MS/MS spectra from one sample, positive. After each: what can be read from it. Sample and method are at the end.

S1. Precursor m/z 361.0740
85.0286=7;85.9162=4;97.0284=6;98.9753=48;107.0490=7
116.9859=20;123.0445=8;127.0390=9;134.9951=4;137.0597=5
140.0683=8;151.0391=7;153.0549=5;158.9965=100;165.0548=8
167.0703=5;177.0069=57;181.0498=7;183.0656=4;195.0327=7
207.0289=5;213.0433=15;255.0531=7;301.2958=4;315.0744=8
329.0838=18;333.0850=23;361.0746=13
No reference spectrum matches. No formula scored well. By mass alone: 123.0445 C7H7O2+, 85.0286 C4H5O2+. RT 0.6 min.

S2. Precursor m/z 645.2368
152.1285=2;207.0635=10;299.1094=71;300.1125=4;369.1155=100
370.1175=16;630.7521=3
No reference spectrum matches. No formula scored well. RT 0.6 min.

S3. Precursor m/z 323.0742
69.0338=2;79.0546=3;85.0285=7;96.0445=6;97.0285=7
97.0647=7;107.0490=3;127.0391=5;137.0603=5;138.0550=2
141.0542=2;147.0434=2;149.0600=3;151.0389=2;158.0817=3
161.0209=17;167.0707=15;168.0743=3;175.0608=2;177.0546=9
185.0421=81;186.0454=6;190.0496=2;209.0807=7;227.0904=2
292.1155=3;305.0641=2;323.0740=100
Best ion formula, uncertain: C13H16NaO8+. This scan alone may not settle the call. Confidence 0.70. RT 0.7 min.
Chance of each structure for C13H16O8 [M+Na]+: 5% 1-(4-Hydroxybenzoyl)glucose, O=C(OC1OC(CO)C(O)C(O)C1O)c1ccc(O)cc1; 3% O=C(O)c1cccc(OC2OC(CO)C(O)C(O)C2O)c1; 3% Benzoic acid + 1O, O-Hex, O=C(O)c1ccccc1OC1OC(CO)C(O)C(O)C1O; 89% not listed
Annotated peaks: 323.0740 C13H16NaO8+ precursor; 209.0807 C11H13O4+; 185.0421 C6H10NaO5+; 177.0546 C10H9O3+; 167.0707 C9H11O3+; 161.0209 C7H6NaO3+; 149.0600 C9H9O2+; 137.0603 C8H9O2+; 127.0391 C6H7O3+; 97.0647 C6H9O+; 97.0285 C5H5O2+; 85.0285 C4H5O2+

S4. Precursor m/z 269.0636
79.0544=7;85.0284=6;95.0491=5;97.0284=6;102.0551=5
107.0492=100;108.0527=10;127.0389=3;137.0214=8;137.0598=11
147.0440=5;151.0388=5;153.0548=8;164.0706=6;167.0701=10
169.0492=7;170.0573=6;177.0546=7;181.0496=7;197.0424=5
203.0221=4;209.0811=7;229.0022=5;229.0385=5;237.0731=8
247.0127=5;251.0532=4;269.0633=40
Best ion formula, uncertain: C10H14NaO7+. This ion alone may not settle the call. Confidence 0.69. RT 0.7 min.
Annotated peaks: 269.0633 C10H14NaO7+ precursor; 251.0532 C10H12NaO6+; 197.0424 C7H10NaO5+; 181.0496 C9H9O4+; 177.0546 C10H9O3+; 169.0492 C8H9O4+; 167.0701 C9H11O3+; 153.0548 C8H9O3+; 151.0388 C8H7O3+; 147.0440 C9H7O2+; 137.0598 C8H9O2+; 137.0214 C5H6NaO3+; 107.0492 C7H7O+; 97.0284 C5H5O2+; 95.0491 C6H7O+; 85.0284 C4H5O2+; 79.0544 C6H7+

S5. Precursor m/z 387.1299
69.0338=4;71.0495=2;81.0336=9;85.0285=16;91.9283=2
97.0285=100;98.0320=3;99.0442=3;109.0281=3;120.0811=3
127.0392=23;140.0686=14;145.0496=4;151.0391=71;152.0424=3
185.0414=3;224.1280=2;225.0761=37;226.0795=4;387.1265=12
Best ion formula, uncertain: C17H23O10+. Confidence 0.66. RT 0.7 min.
Annotated peaks: 387.1265 C17H23O10+ precursor; 225.0761 C11H13O5+; 151.0391 C8H7O3+; 145.0496 C6H9O4+; 127.0392 C6H7O3+; 97.0285 C5H5O2+; 85.0285 C4H5O2+; 81.0336 C5H5O+; 69.0338 C4H5O+

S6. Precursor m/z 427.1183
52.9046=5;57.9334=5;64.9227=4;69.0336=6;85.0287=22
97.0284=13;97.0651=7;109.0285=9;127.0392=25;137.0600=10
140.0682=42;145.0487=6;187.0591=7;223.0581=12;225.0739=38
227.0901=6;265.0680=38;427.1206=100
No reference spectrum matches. No formula scored well. By mass alone: 127.0392 C6H7O3+, 97.0651 C6H9O+, 85.0287 C4H5O2+. RT 0.7 min.

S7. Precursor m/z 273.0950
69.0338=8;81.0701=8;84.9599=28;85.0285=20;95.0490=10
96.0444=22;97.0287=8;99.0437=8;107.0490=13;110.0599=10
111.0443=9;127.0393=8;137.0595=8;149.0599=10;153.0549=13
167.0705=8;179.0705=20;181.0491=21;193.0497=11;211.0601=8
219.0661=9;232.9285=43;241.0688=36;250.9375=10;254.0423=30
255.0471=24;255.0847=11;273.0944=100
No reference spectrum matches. No formula scored well. Mass differences fit H2O to 255.0847, CH4O to 241.0688. By mass alone: 111.0443 C6H7O2+, 97.0287 C5H5O2+, 85.0285 C4H5O2+, 81.0701 C6H9+, 69.0338 C4H5O+. RT 0.7 min.

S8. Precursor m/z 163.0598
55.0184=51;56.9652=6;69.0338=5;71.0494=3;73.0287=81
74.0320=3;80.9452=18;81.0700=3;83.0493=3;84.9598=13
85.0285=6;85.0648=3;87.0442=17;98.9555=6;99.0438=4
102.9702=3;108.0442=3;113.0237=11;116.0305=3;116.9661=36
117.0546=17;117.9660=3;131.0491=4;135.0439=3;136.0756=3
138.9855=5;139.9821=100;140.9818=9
The ion is C6H11O5+. Confidence 0.99. RT 0.7 min.
Annotated peaks: 117.0546 C5H9O3+; 113.0237 C5H5O3+; 87.0442 C4H7O2+; 85.0285 C4H5O2+; 73.0287 C3H5O2+; 69.0338 C4H5O+; 55.0184 C3H3O+

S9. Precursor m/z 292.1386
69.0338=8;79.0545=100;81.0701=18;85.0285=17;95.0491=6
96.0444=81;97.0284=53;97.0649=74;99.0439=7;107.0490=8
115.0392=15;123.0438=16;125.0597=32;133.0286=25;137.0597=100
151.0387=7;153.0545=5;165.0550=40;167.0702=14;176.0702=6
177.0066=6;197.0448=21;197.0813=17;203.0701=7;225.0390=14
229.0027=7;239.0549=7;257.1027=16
Best ion formula, uncertain: C12H22NO7+. Confidence 0.82. RT 0.7 min.
Chance of each structure for C12H18O7 [M+NH4]+: 20% COC1CC2C(=O)OC(C(=O)O)C2C(OC)C1OC; 80% not listed
Annotated peaks: 257.1027 C12H17O6+; 203.0701 C12H11O3+; 197.0813 C10H13O4+; 197.0448 C9H9O5+; 176.0702 C10H10NO2+; 167.0702 C9H11O3+; 165.0550 C9H9O3+; 153.0545 C8H9O3+; 151.0387 C8H7O3+; 137.0597 C8H9O2+; 133.0286 C8H5O2+; 125.0597 C7H9O2+; 123.0438 C7H7O2+; 115.0392 C5H7O3+; 107.0490 C7H7O+; 99.0439 C5H7O2+; 97.0649 C6H9O+; 97.0284 C5H5O2+; 96.0444 C5H6NO+; 95.0491 C6H7O+; 85.0285 C4H5O2+; 81.0701 C6H9+; 79.0545 C6H7+; 69.0338 C4H5O+

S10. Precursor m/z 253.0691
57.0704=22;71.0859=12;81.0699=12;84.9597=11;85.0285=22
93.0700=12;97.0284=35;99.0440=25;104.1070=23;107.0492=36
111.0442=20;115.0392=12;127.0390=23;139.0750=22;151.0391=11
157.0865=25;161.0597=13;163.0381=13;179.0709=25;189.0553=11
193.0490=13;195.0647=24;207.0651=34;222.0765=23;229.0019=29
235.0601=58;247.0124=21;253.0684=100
Best ion formula, uncertain: C10H14NaO6+. This ion alone may not settle the call. Confidence 0.89. RT 0.7 min.
Annotated peaks: 253.0684 C10H14NaO6+ precursor; 195.0647 C10H11O4+; 193.0490 C10H9O4+; 179.0709 C10H11O3+; 163.0381 C9H7O3+; 161.0597 C10H9O2+; 157.0865 C8H13O3+; 151.0391 C8H7O3+; 139.0750 C8H11O2+; 127.0390 C6H7O3+; 115.0392 C5H7O3+; 111.0442 C6H7O2+; 107.0492 C7H7O+; 99.0440 C5H7O2+; 97.0284 C5H5O2+; 93.0700 C7H9+; 85.0285 C4H5O2+; 81.0699 C6H9+; 71.0859 C5H11+; 57.0704 C4H9+

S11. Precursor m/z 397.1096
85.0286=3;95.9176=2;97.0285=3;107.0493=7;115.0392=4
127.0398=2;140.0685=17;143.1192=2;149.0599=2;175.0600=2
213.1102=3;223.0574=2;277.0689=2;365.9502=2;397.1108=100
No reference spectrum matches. No formula scored well. By mass alone: 127.0398 C6H7O3+, 115.0392 C5H7O3+, 107.0493 C7H7O+, 85.0286 C4H5O2+. RT 0.7 min.

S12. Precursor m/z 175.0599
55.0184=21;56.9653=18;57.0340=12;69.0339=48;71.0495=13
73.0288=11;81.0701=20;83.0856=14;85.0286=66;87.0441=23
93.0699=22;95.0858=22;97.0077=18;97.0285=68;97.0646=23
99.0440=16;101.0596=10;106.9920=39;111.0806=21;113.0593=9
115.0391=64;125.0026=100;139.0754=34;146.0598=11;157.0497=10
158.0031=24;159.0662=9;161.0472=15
The ion is C7H11O5+. Confidence 1.00. RT 0.8 min.
Annotated peaks: 157.0497 C7H9O4+; 115.0391 C5H7O3+; 113.0593 C6H9O2+; 101.0596 C5H9O2+; 99.0440 C5H7O2+; 97.0646 C6H9O+; 97.0285 C5H5O2+; 87.0441 C4H7O2+; 85.0286 C4H5O2+; 73.0288 C3H5O2+; 71.0495 C4H7O+; 69.0339 C4H5O+; 57.0340 C3H5O+; 55.0184 C3H3O+

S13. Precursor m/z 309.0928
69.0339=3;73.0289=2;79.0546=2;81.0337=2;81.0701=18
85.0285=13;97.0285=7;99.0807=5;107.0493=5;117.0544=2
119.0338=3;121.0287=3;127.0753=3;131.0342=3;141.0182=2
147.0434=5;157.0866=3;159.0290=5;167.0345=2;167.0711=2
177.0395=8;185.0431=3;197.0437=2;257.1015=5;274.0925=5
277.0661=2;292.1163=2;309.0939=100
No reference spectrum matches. No formula scored well. Mass differences fit CH4O to 277.0661. By mass alone: 167.0711 C9H11O3+, 157.0866 C8H13O3+, 117.0544 C5H9O3+, 99.0807 C6H11O+, 85.0285 C4H5O2+, 81.0701 C6H9+, 81.0337 C5H5O+, 79.0546 C6H7+, 73.0289 C3H5O2+, 69.0339 C4H5O+. RT 0.8 min.

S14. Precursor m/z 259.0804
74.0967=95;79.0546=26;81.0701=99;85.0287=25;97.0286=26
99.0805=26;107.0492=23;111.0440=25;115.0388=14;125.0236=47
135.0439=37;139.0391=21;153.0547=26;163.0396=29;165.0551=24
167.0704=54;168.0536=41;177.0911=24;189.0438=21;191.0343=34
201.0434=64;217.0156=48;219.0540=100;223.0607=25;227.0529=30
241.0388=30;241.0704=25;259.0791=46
Best ion formula, uncertain: C11H15O7+. Confidence 0.59. RT 0.8 min.
Annotated peaks: 259.0791 C11H15O7+ precursor; 241.0704 C11H13O6+; 223.0607 C11H11O5+; 191.0343 C10H7O4+; 167.0704 C9H11O3+; 165.0551 C9H9O3+; 163.0396 C9H7O3+; 153.0547 C8H9O3+; 139.0391 C7H7O3+; 135.0439 C8H7O2+; 125.0236 C6H5O3+; 115.0388 C5H7O3+; 111.0440 C6H7O2+; 107.0492 C7H7O+; 99.0805 C6H11O+; 97.0286 C5H5O2+; 85.0287 C4H5O2+; 81.0701 C6H9+; 79.0546 C6H7+

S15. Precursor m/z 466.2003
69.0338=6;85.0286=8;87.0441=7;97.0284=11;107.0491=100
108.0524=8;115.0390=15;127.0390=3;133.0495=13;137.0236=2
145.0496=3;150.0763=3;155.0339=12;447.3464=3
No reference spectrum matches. Ranked ion formulas (unconfirmed): C30H28NO4+ (87% of fragment height); C22H32N3O6S+ (96% of fragment height). Top candidate: [M+H]+ of C30H27NO4. Assuming C30H28NO4+: fragments: 155.0339 C7H7O4+, 133.0495 C5H9O4+, 115.0390 C5H7O3+, 107.0491 C7H7O+, 97.0284 C5H5O2+, 87.0441 C4H7O2+, 85.0286 C4H5O2+, 69.0338 C4H5O+. RT 0.8 min.

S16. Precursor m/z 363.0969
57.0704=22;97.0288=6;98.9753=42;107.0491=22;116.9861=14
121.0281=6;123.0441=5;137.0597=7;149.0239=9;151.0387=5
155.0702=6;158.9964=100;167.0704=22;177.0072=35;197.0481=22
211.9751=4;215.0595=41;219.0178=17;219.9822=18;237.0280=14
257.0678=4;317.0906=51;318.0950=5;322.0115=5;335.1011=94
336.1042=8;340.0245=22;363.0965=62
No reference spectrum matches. Ranked ion formulas (unconfirmed): C11H25O9P2+ (88% of fragment height). Mass differences fit CO to 335.1011, CH2O2 to 317.0906. By mass alone: 97.0288 C5H5O2+, 57.0704 C4H9+. RT 0.9 min.

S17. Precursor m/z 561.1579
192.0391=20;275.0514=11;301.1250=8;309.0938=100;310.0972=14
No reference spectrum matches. Ranked ion formulas (unconfirmed): C25H30NaO13+ (96% of fragment height). Top candidate: [M+Na]+ of C25H30O13. Assuming C25H30NaO13+: fragments: 309.0938 C13H18NaO7+, 301.1250 C12H22NaO7+, 275.0514 C12H12NaO6+. RT 0.9 min.

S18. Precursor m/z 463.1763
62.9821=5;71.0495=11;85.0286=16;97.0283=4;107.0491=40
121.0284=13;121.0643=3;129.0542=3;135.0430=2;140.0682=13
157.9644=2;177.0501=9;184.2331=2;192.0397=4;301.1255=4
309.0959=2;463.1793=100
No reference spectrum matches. No formula scored well. By mass alone: 85.0286 C4H5O2+, 71.0495 C4H7O+. RT 0.9 min.

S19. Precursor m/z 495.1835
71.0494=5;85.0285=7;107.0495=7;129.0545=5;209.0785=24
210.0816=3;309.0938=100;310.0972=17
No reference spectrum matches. No formula scored well. By mass alone: 107.0495 C7H7O+, 85.0285 C4H5O2+. RT 0.9 min.

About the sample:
Source: Mus musculus
MS platform: Q Exactive
Preparation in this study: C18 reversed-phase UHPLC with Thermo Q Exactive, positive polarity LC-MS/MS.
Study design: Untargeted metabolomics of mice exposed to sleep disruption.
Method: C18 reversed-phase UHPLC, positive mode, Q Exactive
Strain: C57BL/6N
Treatment: sleep disruption (group not specified)
Project: ONR MouseStudy
Repository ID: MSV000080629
